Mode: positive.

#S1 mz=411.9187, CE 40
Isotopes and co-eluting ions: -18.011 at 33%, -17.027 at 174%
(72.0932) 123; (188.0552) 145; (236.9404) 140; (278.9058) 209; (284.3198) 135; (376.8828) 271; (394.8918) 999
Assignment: Likely inorganic or metal-containing ion. This scan alone may not settle the call. Eluted at 15.8 min.

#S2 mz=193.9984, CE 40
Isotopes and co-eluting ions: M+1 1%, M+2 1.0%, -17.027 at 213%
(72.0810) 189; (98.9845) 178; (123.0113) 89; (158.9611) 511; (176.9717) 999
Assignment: [M+NH4]+ of CH6O6P2, probably Medronic acid, O=P(O)(O)CP(=O)(O)O. Eluted at 15.8 min.
Fragment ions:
- 158.9611 CH5O5P2+ (H2O + NH3 lost)
- 176.9717 CH7O6P2+ (NH3 lost)
Ranked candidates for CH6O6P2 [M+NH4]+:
- 0.80 Medronic acid, O=P(O)(O)CP(=O)(O)O
- 0.20 something else

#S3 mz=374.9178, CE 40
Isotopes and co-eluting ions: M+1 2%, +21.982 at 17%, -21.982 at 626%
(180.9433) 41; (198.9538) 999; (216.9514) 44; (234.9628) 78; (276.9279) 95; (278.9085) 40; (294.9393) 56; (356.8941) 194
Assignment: Likely inorganic or metal-containing ion. Eluted at 15.8 min.

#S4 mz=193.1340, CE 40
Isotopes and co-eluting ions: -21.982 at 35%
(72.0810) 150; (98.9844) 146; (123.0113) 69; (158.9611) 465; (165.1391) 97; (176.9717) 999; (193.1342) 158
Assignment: Best ion formula, uncertain: C11H17N2O+. The call may need more than this one scan. Some main peaks are unassigned, so the spectrum may be mixed. Eluted at 15.8 min.

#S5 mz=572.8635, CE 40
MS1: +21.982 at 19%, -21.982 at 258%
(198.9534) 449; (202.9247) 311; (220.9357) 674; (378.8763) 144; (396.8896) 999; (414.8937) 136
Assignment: Likely inorganic or metal-containing ion. Eluted at 15.8 min.

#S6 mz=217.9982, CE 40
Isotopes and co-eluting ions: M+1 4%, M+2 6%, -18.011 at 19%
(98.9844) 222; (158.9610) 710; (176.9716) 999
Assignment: Best ion formula, uncertain: C3H10NO6P2+. Eluted at 15.8 min.
Fragment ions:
- 158.9610 CH5O5P2+ (C2H5NO lost)
- 176.9716 CH7O6P2+ (C2H3N lost)

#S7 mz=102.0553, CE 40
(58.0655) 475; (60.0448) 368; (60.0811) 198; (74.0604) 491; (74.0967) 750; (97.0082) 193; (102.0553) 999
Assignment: Likely formula C4H7NO2 ([M+H]+, ion C4H8NO2+). The spectrum may be mixed. Eluted at 15.8 min.
Fragment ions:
- 58.0655 C3H8N+ (CO2 lost)
- 60.0448 C2H6NO+ (C2H2O lost)
- 74.0604 C3H8NO+ (CO lost)
- 102.0553 C4H8NO2+ precursor
Ranked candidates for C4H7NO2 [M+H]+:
- 0.15 Homoserine lactone, NC1CCOC1=O
- 0.08 Acetoacetamide, CC(=O)CC(N)=O
- 0.05 4-aminooxolan-2-one, NC1COC(=O)C1
- 0.03 N-formyl-N-methylacetamide, CC(=O)N(C)C=O
- 0.03 Diacetamide, CC(=O)NC(C)=O
- 0.66 something else

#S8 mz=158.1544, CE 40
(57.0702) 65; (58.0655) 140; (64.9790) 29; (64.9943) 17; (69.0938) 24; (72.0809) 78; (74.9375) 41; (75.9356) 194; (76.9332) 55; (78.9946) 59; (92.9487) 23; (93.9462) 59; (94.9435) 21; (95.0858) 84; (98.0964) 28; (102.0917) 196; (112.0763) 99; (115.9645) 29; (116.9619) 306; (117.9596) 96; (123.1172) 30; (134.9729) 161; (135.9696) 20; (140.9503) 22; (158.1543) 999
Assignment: Best ion formula, uncertain: C9H20NO+. The spectrum may be mixed. Eluted at 15.8 min.

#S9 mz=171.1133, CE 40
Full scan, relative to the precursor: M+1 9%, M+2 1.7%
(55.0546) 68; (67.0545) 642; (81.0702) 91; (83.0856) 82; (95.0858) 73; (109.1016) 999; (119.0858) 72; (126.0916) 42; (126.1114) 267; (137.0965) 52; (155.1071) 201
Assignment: Ion formula C8H15N2O2+; adduct and structure open. Eluted at 15.8 min.

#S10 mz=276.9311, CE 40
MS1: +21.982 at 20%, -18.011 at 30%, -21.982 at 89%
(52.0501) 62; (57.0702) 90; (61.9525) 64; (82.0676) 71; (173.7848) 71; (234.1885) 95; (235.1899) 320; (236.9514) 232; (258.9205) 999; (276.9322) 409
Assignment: Likely inorganic or metal-containing ion. Eluted at 15.8 min.

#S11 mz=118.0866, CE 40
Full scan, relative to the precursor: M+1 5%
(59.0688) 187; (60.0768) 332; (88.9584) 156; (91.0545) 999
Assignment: Best ion formula, uncertain: C5H12NO2+. Some main peaks are unassigned, so the spectrum may be mixed. Eluted at 15.8 min.

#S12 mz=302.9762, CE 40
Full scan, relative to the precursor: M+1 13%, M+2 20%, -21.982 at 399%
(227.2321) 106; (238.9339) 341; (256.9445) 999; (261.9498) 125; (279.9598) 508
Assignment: Likely inorganic or metal-containing ion. Eluted at 15.9 min.

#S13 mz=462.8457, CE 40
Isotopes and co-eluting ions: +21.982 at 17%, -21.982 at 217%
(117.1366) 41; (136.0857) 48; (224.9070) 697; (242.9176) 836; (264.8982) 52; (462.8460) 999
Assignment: Likely inorganic or metal-containing ion. Eluted at 15.9 min.

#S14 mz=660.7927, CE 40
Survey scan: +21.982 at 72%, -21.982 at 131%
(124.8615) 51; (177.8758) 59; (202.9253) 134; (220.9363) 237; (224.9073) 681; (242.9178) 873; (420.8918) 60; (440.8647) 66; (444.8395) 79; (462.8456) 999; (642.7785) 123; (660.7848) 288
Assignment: Likely inorganic or metal-containing ion. Eluted at 15.9 min.

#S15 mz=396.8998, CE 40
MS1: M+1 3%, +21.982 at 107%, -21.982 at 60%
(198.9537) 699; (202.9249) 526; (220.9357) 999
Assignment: Likely inorganic or metal-containing ion. Eluted at 15.9 min.

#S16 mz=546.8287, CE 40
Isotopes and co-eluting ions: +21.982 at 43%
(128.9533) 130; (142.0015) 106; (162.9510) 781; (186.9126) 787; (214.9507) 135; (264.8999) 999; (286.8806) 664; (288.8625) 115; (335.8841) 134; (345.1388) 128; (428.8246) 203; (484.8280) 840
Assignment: Likely inorganic or metal-containing ion. Eluted at 15.9 min.

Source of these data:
MS platform: Thermo Q Exactive HF-X Orbitrap
Sample metadata: method: positive ion data-dependent MS/MS; run type: pooled QC; chromatography: HILIC; SeQuant ZIC- pHILIC (150 x 2.1mm,5um); material: Blood (serum)
Dataset: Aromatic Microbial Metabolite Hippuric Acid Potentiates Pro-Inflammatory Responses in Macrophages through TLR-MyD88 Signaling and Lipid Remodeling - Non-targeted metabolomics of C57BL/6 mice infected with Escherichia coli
